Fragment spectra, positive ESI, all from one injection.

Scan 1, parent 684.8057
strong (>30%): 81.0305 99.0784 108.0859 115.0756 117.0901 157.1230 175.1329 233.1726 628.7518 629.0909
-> Low-mass fragments fit 115.0756 C6H11O2+. Elutes at 9.2 min.

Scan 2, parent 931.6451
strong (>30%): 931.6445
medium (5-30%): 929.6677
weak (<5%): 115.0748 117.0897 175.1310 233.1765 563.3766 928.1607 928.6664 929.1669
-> Low-mass fragments fit 115.0748 C6H11O2+. Elutes at 9.2 min.

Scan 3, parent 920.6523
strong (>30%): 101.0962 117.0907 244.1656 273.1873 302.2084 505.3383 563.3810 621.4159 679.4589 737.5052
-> Low-mass fragments fit 117.0907 C6H13O2+, 101.0962 C6H13O+. Elutes at 9.2 min.

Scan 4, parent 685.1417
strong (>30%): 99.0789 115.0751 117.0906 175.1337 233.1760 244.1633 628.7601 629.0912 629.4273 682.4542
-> Low-mass fragments fit 117.0906 C6H13O2+, 115.0751 C6H11O2+. Elutes at 9.2 min.

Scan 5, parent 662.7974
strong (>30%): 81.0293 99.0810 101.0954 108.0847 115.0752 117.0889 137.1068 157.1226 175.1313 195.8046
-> Low-mass fragments fit 137.1068 C8H13N2+, 115.0752 C6H11O2+. Elutes at 9.2 min.

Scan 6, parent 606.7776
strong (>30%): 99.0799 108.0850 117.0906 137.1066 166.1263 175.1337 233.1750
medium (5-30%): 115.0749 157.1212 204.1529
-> Low-mass fragments fit 137.1066 C8H13N2+, 117.0906 C6H13O2+, 115.0749 C6H11O2+. Elutes at 9.2 min.

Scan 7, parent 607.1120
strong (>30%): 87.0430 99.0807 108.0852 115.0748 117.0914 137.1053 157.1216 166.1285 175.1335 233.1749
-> Low-mass fragments fit 157.1216 C9H17O2+, 115.0748 C6H11O2+, 99.0807 C6H11O+, 87.0430 C4H7O2+. Elutes at 9.2 min.

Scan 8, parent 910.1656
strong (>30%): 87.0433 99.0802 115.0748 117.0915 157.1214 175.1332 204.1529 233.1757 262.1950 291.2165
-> Low-mass fragments fit 115.0748 C6H11O2+, 99.0802 C6H11O+, 87.0433 C4H7O2+. Elutes at 9.2 min.

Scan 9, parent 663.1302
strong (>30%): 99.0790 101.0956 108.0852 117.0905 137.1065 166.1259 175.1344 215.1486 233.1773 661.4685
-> Low-mass fragments fit 137.1065 C8H13N2+, 117.0905 C6H13O2+, 101.0956 C6H13O+. Elutes at 9.2 min.

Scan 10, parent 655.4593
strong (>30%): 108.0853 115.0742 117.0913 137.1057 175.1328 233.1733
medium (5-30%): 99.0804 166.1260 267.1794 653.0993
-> Low-mass fragments fit 117.0913 C6H13O2+, 99.0804 C6H11O+. Elutes at 9.2 min.

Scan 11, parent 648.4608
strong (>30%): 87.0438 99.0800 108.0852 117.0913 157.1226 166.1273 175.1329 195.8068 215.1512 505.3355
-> Low-mass fragments fit 117.0913 C6H13O2+, 99.0800 C6H11O+, 87.0438 C4H7O2+. Elutes at 9.2 min.

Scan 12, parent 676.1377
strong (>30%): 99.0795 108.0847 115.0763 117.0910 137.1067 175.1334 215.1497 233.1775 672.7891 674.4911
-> Low-mass fragments fit 137.1067 C8H13N2+, 117.0910 C6H13O2+. Elutes at 9.2 min.

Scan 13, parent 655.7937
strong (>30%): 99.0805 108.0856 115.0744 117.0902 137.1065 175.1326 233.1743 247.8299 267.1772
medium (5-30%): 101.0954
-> Low-mass fragments fit 137.1065 C8H13N2+, 99.0805 C6H11O+. Elutes at 9.2 min.

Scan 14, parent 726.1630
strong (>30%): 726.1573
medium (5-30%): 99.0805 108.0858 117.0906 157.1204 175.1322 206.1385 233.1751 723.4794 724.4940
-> Low-mass fragments fit 117.0906 C6H13O2+, 99.0805 C6H11O+. Elutes at 9.2 min.

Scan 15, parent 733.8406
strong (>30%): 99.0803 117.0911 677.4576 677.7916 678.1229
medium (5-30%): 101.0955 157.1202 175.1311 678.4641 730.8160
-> Low-mass fragments fit 117.0911 C6H13O2+, 99.0803 C6H11O+. Elutes at 9.2 min.

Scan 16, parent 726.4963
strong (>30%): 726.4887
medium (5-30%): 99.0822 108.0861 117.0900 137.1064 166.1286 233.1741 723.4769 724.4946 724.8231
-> Low-mass fragments fit 137.1064 C8H13N2+. Elutes at 9.3 min.

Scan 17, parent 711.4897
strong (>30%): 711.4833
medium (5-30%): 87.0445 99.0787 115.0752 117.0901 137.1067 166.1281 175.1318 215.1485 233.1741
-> Low-mass fragments fit 137.1067 C8H13N2+, 115.0752 C6H11O2+. Elutes at 9.3 min.

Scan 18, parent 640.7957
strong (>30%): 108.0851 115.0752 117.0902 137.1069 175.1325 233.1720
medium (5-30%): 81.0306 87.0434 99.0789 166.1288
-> Low-mass fragments fit 137.1069 C8H13N2+, 115.0752 C6H11O2+, 87.0434 C4H7O2+. Elutes at 9.3 min.

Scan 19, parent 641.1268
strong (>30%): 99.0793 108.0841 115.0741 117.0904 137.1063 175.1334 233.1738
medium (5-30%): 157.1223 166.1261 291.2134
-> Low-mass fragments fit 157.1223 C9H17O2+, 137.1063 C8H13N2+, 117.0904 C6H13O2+. Elutes at 9.3 min.

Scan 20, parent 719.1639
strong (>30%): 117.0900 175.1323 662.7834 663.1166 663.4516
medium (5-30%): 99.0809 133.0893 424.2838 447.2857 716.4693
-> Best ion formula, uncertain: C36H31O16+. This scan alone may not settle the call. Some main peaks are unassigned, so the spectrum may be mixed. Elutes at 9.3 min.

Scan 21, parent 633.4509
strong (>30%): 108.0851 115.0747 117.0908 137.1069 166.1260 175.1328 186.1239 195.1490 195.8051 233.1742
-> Low-mass fragments fit 137.1069 C8H13N2+, 117.0908 C6H13O2+. Elutes at 9.3 min.

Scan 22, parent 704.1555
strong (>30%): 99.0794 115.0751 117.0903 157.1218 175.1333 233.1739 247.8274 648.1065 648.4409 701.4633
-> Low-mass fragments fit 157.1218 C9H17O2+, 115.0751 C6H11O2+. Elutes at 9.3 min.

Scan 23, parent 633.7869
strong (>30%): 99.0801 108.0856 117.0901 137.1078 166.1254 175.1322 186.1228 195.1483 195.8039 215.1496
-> Low-mass fragments fit 99.0801 C6H11O+. Elutes at 9.3 min.

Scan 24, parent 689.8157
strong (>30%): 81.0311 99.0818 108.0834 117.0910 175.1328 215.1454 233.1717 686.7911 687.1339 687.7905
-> Low-mass fragments fit 117.0910 C6H13O2+. Elutes at 9.3 min.

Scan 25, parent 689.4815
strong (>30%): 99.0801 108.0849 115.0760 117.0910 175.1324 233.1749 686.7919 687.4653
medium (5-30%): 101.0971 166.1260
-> Low-mass fragments fit 117.0910 C6H13O2+, 99.0801 C6H11O+. Elutes at 9.4 min.

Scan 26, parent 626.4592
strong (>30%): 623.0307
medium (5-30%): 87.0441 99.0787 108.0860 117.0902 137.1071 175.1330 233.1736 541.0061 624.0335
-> Low-mass fragments fit 137.1071 C8H13N2+, 87.0441 C4H7O2+. Elutes at 9.4 min.

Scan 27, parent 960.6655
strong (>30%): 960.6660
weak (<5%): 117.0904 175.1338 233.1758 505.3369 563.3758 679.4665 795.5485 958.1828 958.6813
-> Low-mass fragments fit 117.0904 C6H13O2+. Elutes at 9.4 min.

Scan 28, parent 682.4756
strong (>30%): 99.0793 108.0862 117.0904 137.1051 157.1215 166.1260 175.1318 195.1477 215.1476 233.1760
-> Not annotated. Elutes at 9.4 min.

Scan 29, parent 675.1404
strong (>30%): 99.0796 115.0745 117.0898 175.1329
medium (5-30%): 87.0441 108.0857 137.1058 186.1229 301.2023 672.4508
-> Low-mass fragments fit 87.0441 C4H7O2+. Elutes at 9.4 min.

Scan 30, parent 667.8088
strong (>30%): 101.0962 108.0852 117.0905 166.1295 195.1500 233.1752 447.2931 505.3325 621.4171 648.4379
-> Low-mass fragments fit 117.0905 C6H13O2+, 101.0962 C6H13O+. Elutes at 9.4 min.

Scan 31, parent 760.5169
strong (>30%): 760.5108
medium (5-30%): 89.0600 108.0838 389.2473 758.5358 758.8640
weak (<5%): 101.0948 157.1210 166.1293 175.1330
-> Low-mass fragments fit 89.0600 C4H9O2+. Possible markers: 89.0600 (polyethylene glycol unit). Elutes at 9.4 min.

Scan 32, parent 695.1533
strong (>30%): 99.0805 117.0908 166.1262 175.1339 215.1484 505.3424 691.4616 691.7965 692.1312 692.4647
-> Low-mass fragments fit 117.0908 C6H13O2+, 99.0805 C6H11O+. Elutes at 9.4 min.

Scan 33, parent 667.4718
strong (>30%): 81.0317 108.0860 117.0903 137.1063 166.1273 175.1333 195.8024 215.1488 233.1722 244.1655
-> Low-mass fragments fit 137.1063 C8H13N2+. Elutes at 9.4 min.

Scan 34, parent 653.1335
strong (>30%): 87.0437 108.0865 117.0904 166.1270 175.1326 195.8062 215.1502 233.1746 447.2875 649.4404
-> Low-mass fragments fit 87.0437 C4H7O2+. Elutes at 9.5 min.
